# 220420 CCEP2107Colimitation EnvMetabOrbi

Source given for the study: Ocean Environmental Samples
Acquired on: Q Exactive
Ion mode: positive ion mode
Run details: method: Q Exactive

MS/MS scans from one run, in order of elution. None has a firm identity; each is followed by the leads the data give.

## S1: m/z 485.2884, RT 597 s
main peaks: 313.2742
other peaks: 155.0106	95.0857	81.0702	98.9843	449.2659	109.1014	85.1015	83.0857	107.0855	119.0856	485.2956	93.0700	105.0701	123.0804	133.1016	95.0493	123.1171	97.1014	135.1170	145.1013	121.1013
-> A weak lead: LPG 16:0, C22H45O9P, [M+H]+.
Peak formulas, by exact mass: 81.0702: C6H9+; 83.0857: C6H11+; 85.1015: C6H13+; 95.0857: C7H11+; 98.9843: H4O4P+; 109.1014: C8H13+; 155.0106: C3H8O5P+; 313.2742: C19H37O3+ (C3H9O6P lost); 449.2659: C22H42O7P+ (2 H2O lost)

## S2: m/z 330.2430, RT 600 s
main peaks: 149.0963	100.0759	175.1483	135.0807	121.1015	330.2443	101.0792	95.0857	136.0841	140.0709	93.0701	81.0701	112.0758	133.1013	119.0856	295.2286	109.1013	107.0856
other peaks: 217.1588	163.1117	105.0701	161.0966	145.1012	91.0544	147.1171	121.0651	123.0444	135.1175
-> C21H32NO2+; most likely C21H31NO2 as [M+H]+. No structure assigned.
Peak formulas, by exact mass: 81.0701: C6H9+; 91.0544: C7H7+; 93.0701: C7H9+; 95.0857: C7H11+; 100.0759: C5H10NO+; 105.0701: C8H9+; 107.0856: C8H11+; 109.1013: C8H13+; 112.0758: C6H10NO+; 119.0856: C9H11+; 121.0651: C8H9O+; 123.0444: C7H7O2+; 135.1175: C10H15+ (C11H17NO2 lost); 140.0709: C7H10NO2+ (C14H22 lost); 147.1171: C11H15+ (C10H17NO2 lost); 149.0963: C10H13O+ (C11H19NO lost); 161.0966: C11H13O+ (C10H19NO lost); 163.1117: C11H15O+ (C10H17NO lost); 175.1483: C13H19+ (C8H13NO2 lost); 217.1588: C15H21O+ (C6H11NO lost); 330.2443: precursor

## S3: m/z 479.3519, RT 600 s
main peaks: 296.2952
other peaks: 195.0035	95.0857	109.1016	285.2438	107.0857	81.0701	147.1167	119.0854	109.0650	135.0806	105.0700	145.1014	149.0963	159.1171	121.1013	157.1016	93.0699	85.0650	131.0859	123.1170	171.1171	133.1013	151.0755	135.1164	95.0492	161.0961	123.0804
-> Low-mass fragments fit 159.1171 C12H15+, 157.1016 C12H13+, 149.0963 C10H13O+, 147.1167 C11H15+, 131.0859 C10H11+, 119.0854 C9H11+, 109.1016 C8H13+, 109.0650 C7H9O+, 107.0857 C8H11+, 105.0700 C8H9+, 95.0857 C7H11+, 93.0699 C7H9+, 85.0650 C5H9O+, 81.0701 C6H9+. Ranked ion formulas (unconfirmed): C24H51N2O5S+ (score 0.13, explains 100%). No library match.

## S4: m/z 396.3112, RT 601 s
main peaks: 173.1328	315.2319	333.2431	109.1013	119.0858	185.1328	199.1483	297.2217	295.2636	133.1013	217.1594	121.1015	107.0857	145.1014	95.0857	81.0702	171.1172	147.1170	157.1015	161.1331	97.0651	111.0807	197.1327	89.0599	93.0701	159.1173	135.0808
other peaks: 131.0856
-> C23H42NO4+; most likely C23H38O4 as [M+NH4]+. No structure assigned.
Peak formulas, by exact mass: 81.0702: C6H9+; 93.0701: C7H9+; 95.0857: C7H11+; 97.0651: C6H9O+; 107.0857: C8H11+; 109.1013: C8H13+; 111.0807: C7H11O+; 119.0858: C9H11+; 131.0856: C10H11+; 147.1170: C11H15+; 157.1015: C12H13+; 159.1173: C12H15+; 161.1331: C12H17+; 171.1172: C13H15+; 173.1328: C13H17+; 185.1328: C14H17+; 197.1327: C15H17+ (C8H25NO4 lost); 199.1483: C15H19+ (C8H23NO4 lost); 217.1594: C15H21O+ (C8H21NO3 lost); 295.2636: C19H35O2+ (C4H7NO2 lost); 297.2217: C21H29O+ (C2H13NO3 lost); 315.2319: C21H31O2+ (C2H11NO2 lost); 333.2431: C21H33O3+ (C2H9NO lost)

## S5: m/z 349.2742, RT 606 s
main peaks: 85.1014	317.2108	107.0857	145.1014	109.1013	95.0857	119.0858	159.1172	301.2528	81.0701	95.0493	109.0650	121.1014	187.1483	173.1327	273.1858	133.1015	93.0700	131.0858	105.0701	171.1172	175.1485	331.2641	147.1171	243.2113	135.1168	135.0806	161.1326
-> C22H37O3+; most likely C22H36O3 as [M+H]+. No structure assigned.
Peak formulas, by exact mass: 81.0701: C6H9+; 85.1014: C6H13+; 93.0700: C7H9+; 95.0493: C6H7O+; 95.0857: C7H11+; 105.0701: C8H9+; 107.0857: C8H11+; 109.0650: C7H9O+; 109.1013: C8H13+; 119.0858: C9H11+; 131.0858: C10H11+; 135.1168: C10H15+; 147.1171: C11H15+; 159.1172: C12H15+ (C10H22O3 lost); 161.1326: C12H17+ (C10H20O3 lost); 171.1172: C13H15+ (C9H22O3 lost); 173.1327: C13H17+ (C9H20O3 lost); 175.1485: C13H19+ (C9H18O3 lost); 187.1483: C14H19+ (C8H18O3 lost); 243.2113: C18H27+ (C4H10O3 lost); 301.2528: C21H33O+ (CH4O2 lost); 331.2641: C22H35O2+ (H2O lost)

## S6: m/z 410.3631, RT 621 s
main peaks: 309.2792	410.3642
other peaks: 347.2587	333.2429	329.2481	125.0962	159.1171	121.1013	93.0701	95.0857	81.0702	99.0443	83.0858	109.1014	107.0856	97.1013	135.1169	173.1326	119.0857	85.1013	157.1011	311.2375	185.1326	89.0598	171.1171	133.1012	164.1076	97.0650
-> C25H48NO3+; most likely C25H48NO3 as [M]+. No structure assigned.
Peak formulas, by exact mass: 81.0702: C6H9+; 83.0858: C6H11+; 85.1013: C6H13+; 93.0701: C7H9+; 95.0857: C7H11+; 97.1013: C7H13+; 99.0443: C5H7O2+; 107.0856: C8H11+; 109.1014: C8H13+; 119.0857: C9H11+; 125.0962: C8H13O+; 135.1169: C10H15+; 157.1011: C12H13+; 159.1171: C12H15+; 164.1076: C10H14NO+; 171.1171: C13H15+; 173.1326: C13H17+; 185.1326: C14H17+; 309.2792: C20H37O2+ (C5H11NO lost); 410.3642: precursor
Structure candidates for C25H48NO3 [M]+, most likely first: CCCCCCCCC=CCCCCCCCC(=O)OCC[N+]1(C)CCOCC1 (in silico): 10%; something else: 90%

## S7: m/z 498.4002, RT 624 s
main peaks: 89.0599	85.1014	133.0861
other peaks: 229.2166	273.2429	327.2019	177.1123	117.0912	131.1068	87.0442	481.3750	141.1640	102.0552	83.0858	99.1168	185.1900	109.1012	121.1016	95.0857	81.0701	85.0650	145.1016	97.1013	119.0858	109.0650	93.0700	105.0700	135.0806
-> Tentatively CCCCCCCCCCCOCCOCCOCCOCCOCCOCCOCCO or a related isomer (C25H52O8, [M+NH4]+). Class: Organooxygen compounds.
Peak formulas, by exact mass: 85.1014: C6H13+; 87.0442: C4H7O2+; 89.0599: C4H9O2+; 117.0912: C6H13O2+; 131.1068: C7H15O2+; 141.1640: C10H21+; 177.1123: C8H17O4+; 229.2166: C14H29O2+; 273.2429: C16H33O3+; 327.2019: C14H31O8+ (C11H25N lost); 481.3750: C25H53O8+ (NH3 lost)

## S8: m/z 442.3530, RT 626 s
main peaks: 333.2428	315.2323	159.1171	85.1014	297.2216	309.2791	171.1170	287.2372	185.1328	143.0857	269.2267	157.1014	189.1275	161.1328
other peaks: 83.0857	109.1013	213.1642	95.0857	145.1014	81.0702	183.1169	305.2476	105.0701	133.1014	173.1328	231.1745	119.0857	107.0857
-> Ion formula probably C25H48NO5+. A better scan would help confirm this.
Peak formulas, by exact mass: 81.0702: C6H9+; 83.0857: C6H11+; 85.1014: C6H13+; 95.0857: C7H11+; 105.0701: C8H9+; 107.0857: C8H11+; 109.1013: C8H13+; 119.0857: C9H11+; 143.0857: C11H11+; 157.1014: C12H13+; 159.1171: C12H15+; 161.1328: C12H17+; 171.1170: C13H15+; 173.1328: C13H17+; 183.1169: C14H15+; 185.1328: C14H17+; 189.1275: C13H17O+; 213.1642: C16H21+; 231.1745: C16H23O+; 309.2791: C20H37O2+ (C5H11NO3 lost)

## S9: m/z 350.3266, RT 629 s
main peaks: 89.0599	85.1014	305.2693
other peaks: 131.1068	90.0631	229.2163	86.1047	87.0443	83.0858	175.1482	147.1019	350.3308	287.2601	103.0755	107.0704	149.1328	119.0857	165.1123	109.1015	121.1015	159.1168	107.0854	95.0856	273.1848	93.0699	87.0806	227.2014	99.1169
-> C19H44NO4+; most likely C19H40O4 as [M+NH4]+. No structure assigned.
Peak formulas, by exact mass: 83.0858: C6H11+; 85.1014: C6H13+; 87.0443: C4H7O2+; 131.1068: C7H15O2+; 147.1019: C7H15O3+; 175.1482: C13H19+ (C6H25NO4 lost); 305.2693: C17H37O4+ (C2H7N lost); 350.3308: precursor

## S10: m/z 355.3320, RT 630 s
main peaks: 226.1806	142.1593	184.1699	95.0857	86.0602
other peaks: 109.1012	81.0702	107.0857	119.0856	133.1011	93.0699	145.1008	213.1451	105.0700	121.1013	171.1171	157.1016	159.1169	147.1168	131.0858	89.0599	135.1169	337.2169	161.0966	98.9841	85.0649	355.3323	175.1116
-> C21H43N2O2+; most likely C21H42N2O2 as [M+H]+. No structure assigned. Class: Carboxylic acids and derivatives.
Peak formulas, by exact mass: 81.0702: C6H9+; 85.0649: C5H9O+; 86.0602: C4H8NO+; 93.0699: C7H9+; 95.0857: C7H11+; 105.0700: C8H9+; 107.0857: C8H11+; 109.1012: C8H13+; 119.0856: C9H11+; 131.0858: C10H11+; 135.1169: C10H15+; 142.1593: C9H20N+; 147.1168: C11H15+; 157.1016: C12H13+ (C9H30N2O2 lost); 159.1169: C12H15+ (C9H28N2O2 lost); 161.0966: C11H13O+ (C10H30N2O lost); 171.1171: C13H15+ (C8H28N2O2 lost); 175.1116: C12H15O+ (C9H28N2O lost); 184.1699: C11H22NO+ (C10H21NO lost); 226.1806: C13H24NO2+ (C8H19N lost); 355.3323: precursor

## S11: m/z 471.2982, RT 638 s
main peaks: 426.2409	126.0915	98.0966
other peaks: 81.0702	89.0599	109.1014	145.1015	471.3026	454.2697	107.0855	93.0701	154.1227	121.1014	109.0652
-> Neutral losses: C2H7N to 426.2409. Low-mass fragments fit 126.0915 C7H12NO+, 98.0966 C6H12N+, 81.0702 C6H9+. Ranked ion formulas (unconfirmed): C26H39N4O4+ (score 0.25, explains 98%). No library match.

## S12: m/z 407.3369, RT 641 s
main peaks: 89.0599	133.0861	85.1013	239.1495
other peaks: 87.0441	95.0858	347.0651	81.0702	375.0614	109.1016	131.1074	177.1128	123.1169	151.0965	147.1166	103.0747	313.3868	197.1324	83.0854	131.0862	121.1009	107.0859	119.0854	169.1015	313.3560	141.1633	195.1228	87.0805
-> Likely Laureth-5, CCCCCCCCCCCCOCCOCCOCCOCCOCCO or a close isomer (C22H46O6, [M+H]+). Class: Organooxygen compounds.
Peak formulas, by exact mass: 81.0702: C6H9+; 83.0854: C6H11+; 85.1013: C6H13+; 87.0441: C4H7O2+; 95.0858: C7H11+; 103.0747: C5H11O2+; 109.1016: C8H13+; 123.1169: C9H15+; 131.0862: C10H11+; 131.1074: C7H15O2+; 147.1166: C11H15+; 151.0965: C6H15O4+; 239.1495: C10H23O6+ (C12H24 lost)
Structure candidates for C22H46O6 [M+H]+, most likely first: Laureth-5, CCCCCCCCCCCCOCCOCCOCCOCCOCCO: 70%; CCCCCCCCC(C)CCOCCOCCOCCOCCOCCO: 4%; CCCCCCC(C)CCCCOCCOCCOCCOCCOCCO: 3%; something else: 23%

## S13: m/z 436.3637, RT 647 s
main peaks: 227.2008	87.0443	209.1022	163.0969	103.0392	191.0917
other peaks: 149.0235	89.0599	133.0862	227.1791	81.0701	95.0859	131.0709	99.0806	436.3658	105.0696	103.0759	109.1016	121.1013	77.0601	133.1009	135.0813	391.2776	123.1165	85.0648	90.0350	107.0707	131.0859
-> Ranked ion formulas (unconfirmed): C23H50NO6+ (score 0.86, explains 100%). The first would be C23H46O6 as [M+NH4]+. Under C23H50NO6+: peaks explained: 227.2008 C14H27O2+, 227.1791 C17H23+, 209.1022 C8H17O6+, 191.0917 C8H15O5+, 163.0969 C7H15O4+, 131.0859 C10H11+, 131.0709 C6H11O3+, 123.1165 C9H15+, 109.1016 C8H13+, 107.0707 C4H11O3+, 105.0696 C8H9+, 103.0759 C5H11O2+, 103.0392 C4H7O3+, 99.0806 C6H11O+, 95.0859 C7H11+, 87.0443 C4H7O2+, 85.0648 C5H9O+, 81.0701 C6H9+, 77.0601 C3H9O2+. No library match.

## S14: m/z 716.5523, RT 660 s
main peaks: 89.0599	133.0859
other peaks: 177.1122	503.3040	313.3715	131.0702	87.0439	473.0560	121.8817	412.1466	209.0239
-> C36H78NO12+; most likely C36H74O12 as [M+NH4]+. No structure assigned. Class: Organooxygen compounds.
Peak formulas, by exact mass: 87.0439: C4H7O2+; 89.0599: C4H9O2+; 131.0702: C6H11O3+; 177.1122: C8H17O4+
Structure candidates for C36H74O12 [M+NH4]+, most likely first: CCCCCCCCCCCCCCOCCOCCOCCOCCOCCOCCOCCOCCOCCOCCOCCO: 46%; something else: 54%

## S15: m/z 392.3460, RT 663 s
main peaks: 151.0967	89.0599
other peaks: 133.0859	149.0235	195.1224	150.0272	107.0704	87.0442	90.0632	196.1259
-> Ion formula probably C22H47O5+. The selected precursor is its M+1 isotope peak.
